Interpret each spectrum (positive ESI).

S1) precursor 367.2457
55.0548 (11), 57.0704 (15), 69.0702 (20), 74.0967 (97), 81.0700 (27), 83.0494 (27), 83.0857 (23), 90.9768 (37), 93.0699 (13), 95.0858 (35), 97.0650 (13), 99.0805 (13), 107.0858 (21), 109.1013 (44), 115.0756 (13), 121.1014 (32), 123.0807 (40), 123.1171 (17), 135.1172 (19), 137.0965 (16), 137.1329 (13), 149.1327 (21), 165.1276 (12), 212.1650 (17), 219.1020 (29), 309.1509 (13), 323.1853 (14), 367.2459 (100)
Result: Fragments with one fitting formula: 149.1327 C11H17+, 137.1329 C10H17+, 137.0965 C9H13O+, 135.1172 C10H15+, 123.1171 C9H15+, 123.0807 C8H11O+, 121.1014 C9H13+, 115.0756 C6H11O2+, 109.1013 C8H13+, 107.0858 C8H11+, 97.0650 C6H9O+, 95.0858 C7H11+, 93.0699 C7H9+, 83.0857 C6H11+, 83.0494 C5H7O+, 81.0700 C6H9+, 74.0967 C4H12N+, 69.0702 C5H9+, 57.0704 C4H9+, 55.0548 C4H7+. Retention 5.2 min.

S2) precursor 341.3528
57.0704 (3), 58.0656 (1), 67.0546 (2), 69.0702 (2), 71.0858 (3), 74.0967 (3), 81.0701 (3), 83.0857 (3), 85.1013 (2), 86.0966 (3), 95.0856 (4), 97.1013 (2), 107.0857 (1), 109.1014 (3), 123.1169 (2), 155.1431 (1), 296.2950 (100, C19H38NO+), 297.2984 (24), 298.3013 (1), 341.3528 (64, precursor)
Result: Tentatively N-[3-(dimethylamino)propyl]hexadecanamide, CCCCCCCCCCCCCCCC(=O)NCCCN(C)C or a related isomer (C21H44N2O, [M+H]+). Class: Fatty Acyls. Confidence 0.70. Retention 5.2 min.
Chance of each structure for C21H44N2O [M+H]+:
- N-[3-(dimethylamino)propyl]hexadecanamide, CCCCCCCCCCCCCCCC(=O)NCCCN(C)C: 0.70
- something else: 0.30

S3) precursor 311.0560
55.0548 (14, C4H7+), 57.0704 (27, C4H9+), 60.0449 (13), 69.0703 (55, C5H9+), 71.0859 (14, C5H11+), 73.0400 (8), 81.0701 (17, C6H9+), 83.0857 (36, C6H11+), 85.0650 (9, C5H9O+), 85.1014 (11, C6H13+), 95.0856 (25, C7H11+), 97.1013 (26, C7H13+), 107.0858 (7, C8H11+), 109.1014 (31, C8H13+), 111.1170 (16, C8H15+), 112.0759 (100), 121.1014 (11, C9H13+), 123.1170 (11, C9H15+), 135.1170 (8, C10H15+), 149.0599 (11, C9H9O2+), 149.1328 (40), 185.0421 (12, C6H10NaO5+), 268.3002 (18), 277.2161 (7), 294.0535 (61, C12H15NaO5S+•), 295.0568 (14), 295.2271 (24), 311.0560 (51, precursor)
Result: Tentative composition C12H16NaO6S+. Confidence 0.54. Retention 5.2 min.
Chance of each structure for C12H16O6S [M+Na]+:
- OCC1OC(Sc2ccc(O)cc2)C(O)C(O)C1O: 0.41
- something else: 0.59

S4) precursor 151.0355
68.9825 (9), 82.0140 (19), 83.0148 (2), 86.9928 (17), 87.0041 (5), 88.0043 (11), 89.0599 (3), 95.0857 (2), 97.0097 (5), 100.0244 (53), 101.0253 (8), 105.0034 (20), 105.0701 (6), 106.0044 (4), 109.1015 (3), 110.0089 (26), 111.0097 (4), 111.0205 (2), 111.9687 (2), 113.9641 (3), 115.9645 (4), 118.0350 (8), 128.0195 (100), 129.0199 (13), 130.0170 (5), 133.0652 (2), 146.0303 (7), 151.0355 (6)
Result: Reads as magnesium adduct ion (MgC5H7N2O2+). Confidence 0.79. Retention 5.2 min.

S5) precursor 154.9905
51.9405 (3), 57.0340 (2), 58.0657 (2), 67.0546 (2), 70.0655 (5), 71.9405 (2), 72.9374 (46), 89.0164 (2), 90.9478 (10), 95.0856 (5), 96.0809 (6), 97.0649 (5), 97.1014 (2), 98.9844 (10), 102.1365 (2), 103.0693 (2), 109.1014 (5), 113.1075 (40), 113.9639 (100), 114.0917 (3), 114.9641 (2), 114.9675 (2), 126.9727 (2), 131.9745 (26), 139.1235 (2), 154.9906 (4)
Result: Likely inorganic or metal-containing ion. Confidence 0.80. Retention 5.2 min.

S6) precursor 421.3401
57.0341 (5, C3H5O+), 57.0704 (10, C4H9+), 67.0548 (5, C5H7+), 69.0704 (7, C5H9+), 71.0495 (4, C4H7O+), 74.0968 (5, C4H12N+), 81.0701 (16, C6H9+), 83.0857 (9, C6H11+), 85.0651 (6, C5H9O+), 89.0598 (25), 95.0856 (23, C7H11+), 97.1013 (13, C7H13+), 99.0806 (6, C6H11O+), 109.1014 (27, C8H13+), 113.0963 (6, C7H13O+), 123.1169 (10, C9H15+), 126.0529 (16, C4H9NNaO2+), 127.1122 (13, C8H15O+), 133.0863 (13), 137.1331 (6, C10H17+), 141.1277 (5, C9H17O+), 193.1956 (13, C14H25+), 195.1232 (35), 211.2060 (100, C14H27O+), 212.2094 (7), 318.2769 (11, C19H37NNaO+), 363.3348 (11, C21H44N2NaO+), 421.3405 (20, precursor)
Result: C23H46N2NaO3+; most likely C23H46N2O3 as [M+Na]+. No structure assigned. This scan alone may not settle the call. Confidence 0.74. Retention 5.2 min.
Chance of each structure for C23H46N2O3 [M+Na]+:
- pendecamaine, CCCCCCCCCCCCCCCC(=O)NCCC[N+](C)(C)CC(=O)[O-]: 0.38
- CCCCCCCCC(CCCCCC)C([O-])=NCCC[N+](C)(C)CC(=O)O: 0.05
- something else: 0.57

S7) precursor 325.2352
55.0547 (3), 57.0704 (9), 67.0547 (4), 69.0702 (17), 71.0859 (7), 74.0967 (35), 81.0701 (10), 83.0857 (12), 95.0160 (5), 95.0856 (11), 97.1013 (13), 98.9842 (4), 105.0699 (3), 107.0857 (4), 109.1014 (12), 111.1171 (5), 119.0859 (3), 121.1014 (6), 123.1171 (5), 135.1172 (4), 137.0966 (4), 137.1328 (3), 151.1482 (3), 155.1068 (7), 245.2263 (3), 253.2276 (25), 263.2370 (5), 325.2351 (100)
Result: Fragments with one fitting formula: 123.1171 C9H15+, 121.1014 C9H13+, 119.0859 C9H11+, 111.1171 C8H15+, 109.1014 C8H13+, 107.0857 C8H11+, 105.0699 C8H9+, 97.1013 C7H13+, 95.0856 C7H11+, 83.0857 C6H11+, 81.0701 C6H9+, 74.0967 C4H12N+, 71.0859 C5H11+, 69.0702 C5H9+, 67.0547 C5H7+, 57.0704 C4H9+, 55.0547 C4H7+. Retention 5.3 min.

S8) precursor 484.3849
71.0859 (1), 73.0651 (1), 85.1014 (2), 87.0442 (2), 89.0598 (100, C4H9O2+), 90.0631 (4), 123.0807 (1), 131.0706 (1), 133.0863 (65, C6H13O3+), 134.0895 (4), 177.1124 (13, C8H17O4+), 178.1158 (1), 195.1233 (1), 221.1388 (2), 239.1492 (3), 283.1751 (3), 327.2015 (30, C14H31O8+), 328.2052 (5)
Result: Tentatively CCCCCCCCCCOCCOCCOCCOCCOCCOCCOCCO or a related isomer (C24H50O8, [M+NH4]+). Class: Organooxygen compounds. Confidence 0.63. Retention 5.3 min.
Chance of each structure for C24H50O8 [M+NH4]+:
- CCCCCCCCCCOCCOCCOCCOCCOCCOCCOCCO: 0.63
- something else: 0.37

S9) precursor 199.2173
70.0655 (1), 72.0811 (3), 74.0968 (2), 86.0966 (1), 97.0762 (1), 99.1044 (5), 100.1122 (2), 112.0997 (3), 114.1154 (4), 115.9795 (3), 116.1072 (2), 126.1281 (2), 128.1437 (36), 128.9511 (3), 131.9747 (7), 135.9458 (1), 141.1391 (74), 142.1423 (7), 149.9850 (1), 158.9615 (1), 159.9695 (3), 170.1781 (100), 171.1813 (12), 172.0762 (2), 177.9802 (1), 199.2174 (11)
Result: Candidate ion formulas, none certain: C12H27N2+, score 0.47. Fragments with one fitting formula: 141.1391 C8H17N2+, 128.1437 C8H18N+. Retention 5.3 min.

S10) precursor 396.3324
57.0704 (3), 71.0859 (3), 74.0967 (2), 81.0701 (2), 85.1013 (3), 87.0442 (2), 89.0598 (100, C4H9O2+), 90.0632 (5), 95.0858 (2), 107.0705 (1), 109.1015 (2), 133.0863 (67, C6H13O3+), 134.0896 (5), 151.0967 (6, C6H15O4+), 177.1125 (9, C8H17O4+), 195.1232 (5, C8H19O5+), 239.1492 (67, C10H23O6+), 240.1525 (8), 335.2950 (1), 379.3140 (4)
Result: Tentatively 2-[2-[2-[2-(2-decoxyethoxy)ethoxy]ethoxy]ethoxy]ethanol, CCCCCCCCCCOCCOCCOCCOCCOCCO or a related isomer (C20H42O6, [M+NH4]+). Class: Organooxygen compounds. Confidence 0.56. Retention 5.3 min.
Chance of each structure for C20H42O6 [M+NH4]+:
- 2-[2-[2-[2-(2-decoxyethoxy)ethoxy]ethoxy]ethoxy]ethanol, CCCCCCCCCCOCCOCCOCCOCCOCCO: 0.56
- CCCCC(C)CCCCOCCOCCOCCOCCOCCO: 0.06
- CCCCCC(CCC)COCCOCCOCCOCCOCCO: 0.04
- something else: 0.34

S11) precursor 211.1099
55.0548 (8, C4H7+), 57.0704 (12, C4H9+), 69.0703 (13, C5H9+), 70.0655 (5), 71.0859 (8, C5H11+), 72.0811 (12), 81.0702 (11, C6H9+), 83.0858 (18, C6H11+), 85.0650 (7, C5H9O+), 88.9528 (8), 95.0857 (15, C7H11+), 96.0809 (12), 97.0763 (6), 97.1013 (7, C7H13+), 98.0966 (10), 98.9843 (100, H4O4P+), 100.1123 (11), 109.1015 (13, C8H13+), 111.0921 (6), 123.1171 (7), 124.1123 (6), 125.1077 (6), 126.1280 (15), 139.1234 (64), 140.1266 (10), 141.1390 (18), 167.1546 (34), 168.1581 (5)
Result: Tentatively Di-n-butyl phosphate, CCCCOP(=O)(O)OCCCC or a related isomer (C8H19O4P, [M+H]+). Class: Organic phosphoric acids and derivatives. Confidence 0.63. Retention 5.3 min.
Chance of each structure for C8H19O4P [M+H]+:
- Di-n-butyl phosphate, CCCCOP(=O)(O)OCCCC: 0.38
- 2-Ethylhexyl dihydrogen phosphate, CCCCC(CC)COP(=O)(O)O: 0.08
- Octyl dihydrogen phosphate, CCCCCCCCOP(=O)(O)O: 0.06
- something else: 0.48

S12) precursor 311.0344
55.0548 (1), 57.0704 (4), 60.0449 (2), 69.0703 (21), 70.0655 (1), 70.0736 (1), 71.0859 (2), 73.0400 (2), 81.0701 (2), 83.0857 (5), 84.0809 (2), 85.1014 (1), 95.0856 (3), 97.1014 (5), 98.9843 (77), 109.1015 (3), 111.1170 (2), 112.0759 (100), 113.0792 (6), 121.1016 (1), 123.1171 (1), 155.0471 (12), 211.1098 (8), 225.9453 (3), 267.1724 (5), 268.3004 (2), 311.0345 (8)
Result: Fragments with one fitting formula: 69.0703 C5H9+. Retention 5.3 min.

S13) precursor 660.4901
57.0704 (21, C4H9+), 69.0703 (3), 71.0859 (23, C5H11+), 73.0651 (7, C4H9O+), 83.0857 (4), 85.1014 (21, C6H13+), 87.0443 (10, C4H7O2+), 89.0598 (100, C4H9O2+), 90.0633 (4), 99.1169 (2), 107.0705 (2), 117.0913 (8, C6H13O2+), 131.0706 (3), 133.0863 (42, C6H13O3+), 134.0896 (4), 135.1022 (2), 141.1642 (4), 161.1173 (3), 162.8648 (1), 177.1125 (13, C8H17O4+), 178.1157 (2), 221.1394 (2), 229.2164 (3), 277.2177 (2), 283.1758 (1), 295.2272 (2), 506.8790 (2), 547.9884 (2)
Result: Tentatively CCCCCCCCCCOCCOCCOCCOCCOCCOCCOCCOCCOCCOCCOCCO or a related isomer (C32H66O12, [M+NH4]+). Class: Organooxygen compounds. Confidence 0.61. Retention 5.3 min.
Chance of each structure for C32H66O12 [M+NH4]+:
- CCCCCCCCCCOCCOCCOCCOCCOCCOCCOCCOCCOCCOCCOCCO: 0.61
- something else: 0.39

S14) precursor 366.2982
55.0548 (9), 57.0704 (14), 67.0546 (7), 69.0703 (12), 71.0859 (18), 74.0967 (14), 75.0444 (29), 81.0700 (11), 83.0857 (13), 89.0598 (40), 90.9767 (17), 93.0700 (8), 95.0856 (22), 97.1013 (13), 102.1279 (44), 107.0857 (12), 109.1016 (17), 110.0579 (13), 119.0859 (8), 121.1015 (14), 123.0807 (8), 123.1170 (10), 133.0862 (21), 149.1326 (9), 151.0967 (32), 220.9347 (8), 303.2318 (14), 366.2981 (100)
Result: Fragments with one fitting formula: 149.1326 C11H17+, 133.0862 C6H13O3+, 123.1170 C9H15+, 123.0807 C8H11O+, 121.1015 C9H13+, 119.0859 C9H11+, 109.1016 C8H13+, 107.0857 C8H11+, 102.1279 C6H16N+, 97.1013 C7H13+, 95.0856 C7H11+, 93.0700 C7H9+, 89.0598 C4H9O2+, 83.0857 C6H11+, 81.0700 C6H9+, 75.0444 C3H7O2+, 74.0967 C4H12N+, 71.0859 C5H11+, 69.0703 C5H9+, 67.0546 C5H7+, 57.0704 C4H9+, 55.0548 C4H7+. Retention 5.3 min.

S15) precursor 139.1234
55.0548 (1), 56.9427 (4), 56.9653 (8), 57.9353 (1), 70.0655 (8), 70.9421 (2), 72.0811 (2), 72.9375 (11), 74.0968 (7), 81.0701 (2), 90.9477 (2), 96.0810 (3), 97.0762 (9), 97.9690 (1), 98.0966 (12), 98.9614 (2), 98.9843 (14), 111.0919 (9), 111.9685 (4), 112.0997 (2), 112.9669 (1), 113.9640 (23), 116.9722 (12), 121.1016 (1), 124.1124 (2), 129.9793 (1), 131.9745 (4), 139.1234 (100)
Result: Tentative composition C8H15N2+. This scan alone may not settle the call. Retention 5.3 min.

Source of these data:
Mass spectrometer: Q Exactive
Study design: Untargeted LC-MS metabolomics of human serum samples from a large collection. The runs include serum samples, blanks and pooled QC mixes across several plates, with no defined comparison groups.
Run type: blank
Data set: U19 T1000 Serum Untargeted Metabolomics
Repository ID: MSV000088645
